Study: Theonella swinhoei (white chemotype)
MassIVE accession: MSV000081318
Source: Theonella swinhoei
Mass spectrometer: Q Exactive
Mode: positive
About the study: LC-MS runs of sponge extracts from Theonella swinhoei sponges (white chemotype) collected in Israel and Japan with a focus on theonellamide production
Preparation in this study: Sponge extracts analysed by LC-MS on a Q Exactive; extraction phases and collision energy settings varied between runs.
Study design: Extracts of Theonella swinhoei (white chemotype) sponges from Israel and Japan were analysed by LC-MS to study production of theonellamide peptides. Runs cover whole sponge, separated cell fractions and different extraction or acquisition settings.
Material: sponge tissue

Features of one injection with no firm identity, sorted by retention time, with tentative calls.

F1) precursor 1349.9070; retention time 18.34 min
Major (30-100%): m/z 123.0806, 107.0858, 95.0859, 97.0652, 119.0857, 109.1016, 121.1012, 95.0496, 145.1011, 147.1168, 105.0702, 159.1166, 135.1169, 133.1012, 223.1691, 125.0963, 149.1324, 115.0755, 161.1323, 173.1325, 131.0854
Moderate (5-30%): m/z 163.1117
By mass alone: 173.1325 C13H17+, 149.1324 C11H17+, 147.1168 C11H15+, 145.1011 C11H13+, 135.1169 C10H15+, 133.1012 C10H13+, 131.0854 C10H11+, 121.1012 C9H13+, 119.0857 C9H11+, 109.1016 C8H13+, 107.0858 C8H11+, 105.0702 C8H9+, 97.0652 C6H9O+, 95.0859 C7H11+, 95.0496 C6H7O+. No formula scored well. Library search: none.

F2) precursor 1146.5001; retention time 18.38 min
Major (30-100%): m/z 134.0964 [C9H12N+], 516.1641, 110.0967 [C7H12N+], 156.1018 [C8H14NO2+], 399.1657, 373.1866, 217.1332 [C11H15N5+•]
Moderate (5-30%): m/z 200.1067 [C11H12N4+•], 224.1643 [C8H23ClN5+], 518.1620, 517.1672, 160.1119 [C11H14N+], 245.1282 [C9H18ClN6+], 235.1437 [C8H20ClN6+], 401.1808, 86.0970 [C5H12N+], 189.1384 [C12H17N2+], 272.1638, 419.1920, 400.1684, 374.1897, 300.0381
[M+NH4]+ of C55H69ClN10O14; probably Hormaomycin, CC=CC1CC2C(=O)OC(C)C(NC(=O)C(CC3CC3[N+](=O)[O-])NC(=O)c3ccc(Cl)n3O)C(=O)NC(C(C)c3ccccc3)C(=O)NC(CC3CC3[N+](=O)[O-])C(=O)NC(C(C)c3ccccc3)C(=O)NC(C(C)CC)C(=O)N2C1 or a near isomer.
Structure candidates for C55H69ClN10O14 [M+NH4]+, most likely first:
- Hormaomycin, CC=CC1CC2C(=O)OC(C)C(NC(=O)C(CC3CC3[N+](=O)[O-])NC(=O)c3ccc(Cl)n3O)C(=O)NC(C(C)c3ccccc3)C(=O)NC(CC3CC3[N+](=O)[O-])C(=O)NC(C(C)c3ccccc3)C(=O)NC(C(C)CC)C(=O)N2C1: 24%
- CC=CC1CC2C(=O)N(C(=O)C(CC3CC3[N+](=O)[O-])NC(=O)c3ccc(Cl)n3O)C(C(C)O)C(=O)NC(C(C)c3ccccc3)C(=O)NC(CC3CC3[N+](=O)[O-])C(=O)NC(C(C)c3ccccc3)C(=O)NC(C(C)CC)C(=O)N2C1: 6%
- something else: 70%

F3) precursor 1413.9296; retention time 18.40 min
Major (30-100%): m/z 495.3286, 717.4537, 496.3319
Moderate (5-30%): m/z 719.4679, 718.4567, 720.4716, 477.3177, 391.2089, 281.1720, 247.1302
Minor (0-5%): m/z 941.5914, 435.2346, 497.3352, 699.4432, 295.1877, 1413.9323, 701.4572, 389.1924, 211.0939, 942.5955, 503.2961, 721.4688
[M+Na]+ of C78H134O20; a weak lead is COC1CC(C)OC(CCC(C)C(O)C(C)C2OC(=O)C=CC(C)=CCC(O)CC3CCCC(CC(OC)C(C)C(O)CC(O)C(C)C(C(C)C(O)C(C)CCC4CC(OC)CC(C)O4)OC(=O)C=CC(C)=CCC(O)CC4C=CCC(CC(OC)C(C)C(O)CC(O)C2C)O4)O3)C1 or something close to it.

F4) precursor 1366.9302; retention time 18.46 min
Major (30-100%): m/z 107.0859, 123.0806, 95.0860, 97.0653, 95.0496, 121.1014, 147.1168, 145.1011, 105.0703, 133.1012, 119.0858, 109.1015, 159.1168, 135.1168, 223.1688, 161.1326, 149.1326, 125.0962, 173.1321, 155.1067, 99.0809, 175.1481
By mass alone: 161.1326 C12H17+, 159.1168 C12H15+, 149.1326 C11H17+, 147.1168 C11H15+, 145.1011 C11H13+, 135.1168 C10H15+, 133.1012 C10H13+, 121.1014 C9H13+, 119.0858 C9H11+, 109.1015 C8H13+, 107.0859 C8H11+, 105.0703 C8H9+, 99.0809 C6H11O+, 97.0653 C6H9O+, 95.0860 C7H11+, 95.0496 C6H7O+. No formula scored well. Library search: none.

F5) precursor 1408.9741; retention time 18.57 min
Major (30-100%): m/z 123.0805 [C8H11O+], 107.0858 [C8H11+], 223.1688, 147.1168 [C11H15+], 121.1013 [C9H13+], 105.0702 [C8H9+], 109.1013 [C8H13+], 97.0653 [C6H9O+], 145.1011 [C11H13+], 159.1168 [C12H15+], 119.0856 [C9H11+], 133.1011 [C10H13+], 135.1168 [C10H15+], 173.1322 [C13H17+], 183.1380 [C11H19O2+], 149.1323 [C11H17+], 139.0754 [C8H11O2+], 99.0806 [C6H11O+], 125.0960 [C8H13O+], 161.1324 [C12H17+], 131.0856 [C10H11+], 163.1118 [C11H15O+]
Ion C78H138NO20+, likely [M+NH4]+ of C78H134O20; structure open. Another ion of the same compound would help confirm this.

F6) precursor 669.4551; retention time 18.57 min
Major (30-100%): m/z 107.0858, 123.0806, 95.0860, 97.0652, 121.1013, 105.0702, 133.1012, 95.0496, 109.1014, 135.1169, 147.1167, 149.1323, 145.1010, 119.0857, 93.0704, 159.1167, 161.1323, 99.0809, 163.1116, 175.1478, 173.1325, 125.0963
By mass alone: 173.1325 C13H17+, 159.1167 C12H15+, 147.1167 C11H15+, 135.1169 C10H15+, 133.1012 C10H13+, 121.1013 C9H13+, 119.0857 C9H11+, 109.1014 C8H13+, 107.0858 C8H11+, 105.0702 C8H9+, 99.0809 C6H11O+, 97.0652 C6H9O+, 95.0860 C7H11+, 95.0496 C6H7O+, 93.0704 C7H9+. No formula scored well. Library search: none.

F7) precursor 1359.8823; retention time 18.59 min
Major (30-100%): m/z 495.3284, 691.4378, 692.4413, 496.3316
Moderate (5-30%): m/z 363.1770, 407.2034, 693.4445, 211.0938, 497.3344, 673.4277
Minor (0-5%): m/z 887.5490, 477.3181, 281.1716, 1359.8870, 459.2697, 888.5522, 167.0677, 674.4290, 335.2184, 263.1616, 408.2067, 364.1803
Tentative composition C74H128NaO20+.

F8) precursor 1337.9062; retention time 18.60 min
Major (30-100%): m/z 107.0859 [C8H11+], 123.0806 [C8H11O+], 95.0860 [C7H11+], 95.0496 [C6H7O+], 97.0652 [C6H9O+], 121.1013 [C9H13+], 105.0702 [C8H9+], 93.0704 [C7H9+], 147.1167 [C11H15+], 133.1012 [C10H13+], 135.1168 [C10H15+], 119.0856 [C9H11+], 109.1015 [C8H13+], 145.1011 [C11H13+], 161.1324 [C12H17+], 149.1324 [C11H17+], 159.1168 [C12H15+], 223.1688, 125.0962 [C8H13O+], 163.1116 [C11H15O+], 173.1324 [C13H17+]
Moderate (5-30%): m/z 99.0808 [C6H11O+]
Tentative composition C74H129O20+.
Structure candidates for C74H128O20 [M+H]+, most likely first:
- Misakinolide A, COC1CC(C)OC(CCC(C)C(O)C(C)C2OC(=O)C(C)=CCC(O)CC3C=CCC(CC(OC)C(C)C(O)CC(O)C(C)C(C(C)C(O)C(C)CCC4CC(OC)CC(C)O4)OC(=O)C(C)=CCC(O)CC4C=CCC(CC(OC)C(C)C(O)CC(O)C2C)O4)O3)C1: 14%
- something else: 86%

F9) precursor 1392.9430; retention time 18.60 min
Major (30-100%): m/z 107.0859 [C8H11+], 123.0806 [C8H11O+], 145.1011 [C11H13+], 105.0702 [C8H9+], 159.1167 [C12H15+], 121.1014 [C9H13+], 133.1012 [C10H13+], 135.1167 [C10H15+], 147.1167 [C11H15+], 119.0857 [C9H11+], 97.0653 [C6H9O+], 161.1323 [C12H17+], 109.1015 [C8H13+], 223.1687, 131.0855 [C10H11+], 173.1323 [C13H17+], 143.0855 [C11H11+], 125.0962 [C8H13O+], 149.1324 [C11H17+]
Moderate (5-30%): m/z 171.1166 [C13H15+], 163.1116 [C11H15O+], 111.0808 [C7H11O+]
Ion C77H134NO20+, likely [M+NH4]+ of C77H130O20; structure open.

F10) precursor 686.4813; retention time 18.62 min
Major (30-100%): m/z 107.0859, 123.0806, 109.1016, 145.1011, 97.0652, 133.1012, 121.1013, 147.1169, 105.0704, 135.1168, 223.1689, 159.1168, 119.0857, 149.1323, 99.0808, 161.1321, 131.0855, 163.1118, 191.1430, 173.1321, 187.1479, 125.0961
By mass alone: 159.1168 C12H15+, 147.1169 C11H15+, 145.1011 C11H13+, 135.1168 C10H15+, 133.1012 C10H13+, 131.0855 C10H11+, 121.1013 C9H13+, 119.0857 C9H11+, 109.1016 C8H13+, 107.0859 C8H11+, 105.0704 C8H9+, 99.0808 C6H11O+, 97.0652 C6H9O+. Candidate ion formulas, none certain: C37H68NO10+, score 0.16. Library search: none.

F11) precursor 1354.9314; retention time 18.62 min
Major (30-100%): m/z 123.0805 [C8H11O+], 107.0858 [C8H11+], 95.0860 [C7H11+], 95.0496 [C6H7O+], 105.0702 [C8H9+], 97.0652 [C6H9O+], 133.1012 [C10H13+], 121.1013 [C9H13+], 147.1167 [C11H15+], 135.1168 [C10H15+], 223.1689, 109.1014 [C8H13+], 145.1011 [C11H13+], 119.0856 [C9H11+], 149.1324 [C11H17+], 159.1167 [C12H15+], 125.0961 [C8H13O+], 161.1324 [C12H17+], 173.1324 [C13H17+], 155.1065 [C9H15O2+], 99.0808 [C6H11O+], 163.1115 [C11H15O+]
[M+NH4]+ of C74H128O20; a weak lead is COC1CC(C)OC(CCC(C)C(O)C(C)C2OC(=O)C(C)=CCC(O)CC3C=CCC(CC(OC)C(C)C(O)CC(O)C(C)C(C(C)C(O)C(C)CCC4CC(OC)CC(C)O4)OC(=O)C(C)=CCC(O)CC4C=CCC(CC(CO)C(C)C(O)CC(O)C2C)O4)O3)C1 or something close to it.
Structure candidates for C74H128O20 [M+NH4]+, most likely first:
- Misakinolide A, COC1CC(C)OC(CCC(C)C(O)C(C)C2OC(=O)C(C)=CCC(O)CC3C=CCC(CC(OC)C(C)C(O)CC(O)C(C)C(C(C)C(O)C(C)CCC4CC(OC)CC(C)O4)OC(=O)C(C)=CCC(O)CC4C=CCC(CC(OC)C(C)C(O)CC(O)C2C)O4)O3)C1: 26%
- COC1CC(C)OC(CCC(C)C(O)C(C)C2OC(=O)C(C)=CCC(O)CC3C=CCC(CC(OC)C(C)C(O)CC(O)C(C)C(O)C(C)C(C(C)CCC4CC(OC)CC(C)O4)OC(=O)C(C)=CCC(O)CC4C=CCC(CC(OC)C(C)C(O)CC(O)C2C)O4)O3)C1: 4%
- COC1CC(C)OC(CCC(C)C(O)C(C)C2OC(=O)C(C)=CCC(O)CC3C=CCC(CC(OC)C(C)C(O)CC(O)C(C)C(C(C)C(O)C(C)CCC4CC(OC)CC(C)O4)OC(=O)C(C)=CCC(O)CC4C=CCC(CC(CO)C(C)C(O)CC(O)C2C)O4)O3)C1: 3%
- something else: 67%

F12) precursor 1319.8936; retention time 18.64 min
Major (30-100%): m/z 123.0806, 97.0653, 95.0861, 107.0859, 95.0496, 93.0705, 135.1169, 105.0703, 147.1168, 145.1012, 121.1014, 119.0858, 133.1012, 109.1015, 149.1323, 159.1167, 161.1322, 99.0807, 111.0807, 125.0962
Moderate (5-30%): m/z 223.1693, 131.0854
By mass alone: 147.1168 C11H15+, 145.1012 C11H13+, 135.1169 C10H15+, 133.1012 C10H13+, 131.0854 C10H11+, 121.1014 C9H13+, 119.0858 C9H11+, 111.0807 C7H11O+, 109.1015 C8H13+, 107.0859 C8H11+, 105.0703 C8H9+, 99.0807 C6H11O+, 97.0653 C6H9O+, 95.0861 C7H11+, 95.0496 C6H7O+, 93.0705 C7H9+. No formula scored well. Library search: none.

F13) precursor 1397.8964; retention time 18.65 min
Major (30-100%): m/z 495.3286 [C35H43O2+], 481.3130 [C34H41O2+], 717.4542, 703.4381, 496.3323
Moderate (5-30%): m/z 718.4576, 704.4418, 482.3165, 433.2193 [C31H29O2+], 389.1927 [C29H25O+], 211.0940 [C9H16NaO4+], 719.4604, 281.1721, 705.4457, 485.2864 [C36H37O+], 497.3352, 503.2975 [C36H39O2+], 463.3011, 699.4431, 167.0677 [C7H12NaO3+]
Minor (0-5%): m/z 477.3175 [C35H41O+], 107.0859 [C8H11+]
[M+Na]+ of C77H130O20; a weak lead is swinholide B, COC1CC(C)OC(CCC(C)C(O)C(C)C2OC(=O)C=CC(C)=CCC(O)CC3C=CCC(CC(OC)C(C)C(O)CC(O)C(C)C(C(C)C(O)C(C)CCC4CC(OC)CC(C)O4)OC(=O)C=CC(C)=CCC(O)CC4C=CCC(CC(OC)CC(O)CC(O)C2C)O4)O3)C1 or something close to it.

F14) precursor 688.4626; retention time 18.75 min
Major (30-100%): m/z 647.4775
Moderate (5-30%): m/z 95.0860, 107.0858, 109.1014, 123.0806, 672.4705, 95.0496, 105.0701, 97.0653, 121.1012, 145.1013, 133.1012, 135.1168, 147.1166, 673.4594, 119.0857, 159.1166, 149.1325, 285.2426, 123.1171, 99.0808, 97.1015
By mass alone: 149.1325 C11H17+, 145.1013 C11H13+, 135.1168 C10H15+, 133.1012 C10H13+, 123.1171 C9H15+, 121.1012 C9H13+, 119.0857 C9H11+, 109.1014 C8H13+, 107.0858 C8H11+, 105.0701 C8H9+, 99.0808 C6H11O+, 97.1015 C7H13+, 97.0653 C6H9O+, 95.0860 C7H11+, 95.0496 C6H7O+. No formula scored well. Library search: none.

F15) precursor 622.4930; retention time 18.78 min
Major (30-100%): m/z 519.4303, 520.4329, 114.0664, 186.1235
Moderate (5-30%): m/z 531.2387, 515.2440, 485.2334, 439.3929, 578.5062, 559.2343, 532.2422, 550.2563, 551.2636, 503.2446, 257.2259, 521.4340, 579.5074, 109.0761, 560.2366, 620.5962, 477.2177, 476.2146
Precursor loses CO2 to 578.5062. By mass alone: 114.0664 C4H8N3O+, 109.0761 C6H9N2+. No formula scored well. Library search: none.

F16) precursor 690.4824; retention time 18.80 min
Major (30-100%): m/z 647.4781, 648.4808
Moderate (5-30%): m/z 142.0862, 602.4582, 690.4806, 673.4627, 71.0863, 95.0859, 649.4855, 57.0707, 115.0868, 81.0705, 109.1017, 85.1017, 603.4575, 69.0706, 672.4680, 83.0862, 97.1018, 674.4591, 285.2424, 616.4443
Precursor loses HNCO to 647.4781. By mass alone: 115.0868 C5H11N2O+, 109.1017 C8H13+, 97.1018 C7H13+, 95.0859 C7H11+, 85.1017 C6H13+, 83.0862 C6H11+, 81.0705 C6H9+, 71.0863 C5H11+, 69.0706 C5H9+, 57.0707 C4H9+. No formula scored well. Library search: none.

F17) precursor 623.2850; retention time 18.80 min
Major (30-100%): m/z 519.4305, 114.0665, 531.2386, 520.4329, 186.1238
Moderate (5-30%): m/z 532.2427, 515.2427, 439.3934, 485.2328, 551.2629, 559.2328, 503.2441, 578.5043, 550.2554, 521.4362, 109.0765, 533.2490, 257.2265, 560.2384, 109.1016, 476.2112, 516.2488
By mass alone: 114.0665 C4H8N3O+, 109.1016 C8H13+, 109.0765 C6H9N2+. No formula scored well. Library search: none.

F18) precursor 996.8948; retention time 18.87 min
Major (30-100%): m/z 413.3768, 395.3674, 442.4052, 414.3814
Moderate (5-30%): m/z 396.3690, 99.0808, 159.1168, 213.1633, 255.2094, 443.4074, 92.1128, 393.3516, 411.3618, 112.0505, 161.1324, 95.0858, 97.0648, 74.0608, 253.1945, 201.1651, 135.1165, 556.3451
Tentative composition C64H118NO6+.

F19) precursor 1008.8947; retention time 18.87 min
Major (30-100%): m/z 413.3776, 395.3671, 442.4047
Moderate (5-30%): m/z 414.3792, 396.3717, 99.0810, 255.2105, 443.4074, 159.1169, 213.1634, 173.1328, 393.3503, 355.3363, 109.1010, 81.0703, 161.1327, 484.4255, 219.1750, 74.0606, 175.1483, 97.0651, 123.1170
Tentative composition C65H118NO6+.

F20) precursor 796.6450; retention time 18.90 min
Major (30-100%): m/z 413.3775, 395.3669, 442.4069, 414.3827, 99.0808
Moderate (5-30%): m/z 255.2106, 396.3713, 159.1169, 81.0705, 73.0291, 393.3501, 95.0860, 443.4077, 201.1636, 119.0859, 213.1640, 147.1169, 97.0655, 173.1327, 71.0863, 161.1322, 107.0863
Tentative composition C50H86NO6+.

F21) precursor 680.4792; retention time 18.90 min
Major (30-100%): m/z 495.2656 [C30H40O4P+], 439.2031 [C26H32O4P+], 496.2687
Moderate (5-30%): m/z 383.1412 [C22H24O4P+], 440.2068, 551.3291 [C34H48O4P+], 118.0864, 89.0604, 112.0512, 57.0708 [C4H9+], 384.1433, 453.4095 [C32H53O+], 71.0862 [C5H11+]
Minor (0-5%): m/z 497.2712, 59.0499 [C3H7O+], 81.0705, 95.0860, 441.2110, 133.0860, 107.0862
Tentative composition C42H67NO4P+. Another ion of the same compound would help confirm this.

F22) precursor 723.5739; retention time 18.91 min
Major (30-100%): m/z 723.5753 [C41H80NaO8+ precursor], 60.0816, 59.0500 [C3H7O+], 89.0602
Moderate (5-30%): m/z 95.0858 [C7H11+], 73.0293 [C3H5O2+], 71.0862 [C5H11+], 57.0705 [C4H9+], 109.1015 [C8H13+], 87.0445 [C4H7O2+], 85.1018 [C6H13+], 81.0705 [C6H9+], 411.3646, 107.0862 [C8H11+], 69.0707 [C5H9+], 135.1176 [C10H15+], 105.0707 [C8H9+], 97.1018 [C7H13+], 149.1339 [C11H17+], 117.0911 [C6H13O2+], 55.0554 [C4H7+], 71.8887
Ion C41H80NaO8+, likely [M+Na]+ of C41H80O8; structure open. Another ion of the same compound would help confirm this.
